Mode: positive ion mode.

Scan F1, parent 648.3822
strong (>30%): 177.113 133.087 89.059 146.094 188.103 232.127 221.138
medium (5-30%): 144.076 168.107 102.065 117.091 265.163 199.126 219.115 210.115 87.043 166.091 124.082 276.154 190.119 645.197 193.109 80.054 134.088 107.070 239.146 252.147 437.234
By mass alone: 144.076 C5H10N3O2+, 107.070 C4H11O3+, 102.065 C3H8N3O+, 89.059 C4H9O2+. Often a marker: 89.059 (polyethylene glycol unit); isomers are possible. RT 4.3 min.

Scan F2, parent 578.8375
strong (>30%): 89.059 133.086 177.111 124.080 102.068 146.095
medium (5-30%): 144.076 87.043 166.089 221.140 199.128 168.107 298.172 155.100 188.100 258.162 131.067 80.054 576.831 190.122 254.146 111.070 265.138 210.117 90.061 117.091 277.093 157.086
By mass alone: 144.076 C5H10N3O2+, 89.059 C4H9O2+, 87.043 C4H7O2+. Often a marker: 89.059 (polyethylene glycol unit); isomers are possible. RT 4.3 min.

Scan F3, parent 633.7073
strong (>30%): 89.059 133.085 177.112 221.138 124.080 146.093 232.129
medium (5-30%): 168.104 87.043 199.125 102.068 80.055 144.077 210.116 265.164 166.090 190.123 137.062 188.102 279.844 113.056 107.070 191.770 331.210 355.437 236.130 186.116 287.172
By mass alone: 107.070 C4H11O3+, 89.059 C4H9O2+, 87.043 C4H7O2+. Often a marker: 89.059 (polyethylene glycol unit); isomers are possible. RT 4.3 min.

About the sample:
Species: Homo sapiens
MS platform: impact
Time: day 2
Extract: ethanol-water (9:1)
Method: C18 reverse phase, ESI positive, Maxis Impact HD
Material: feces
Clinical group: healthy
Title: Malawi Legume Study
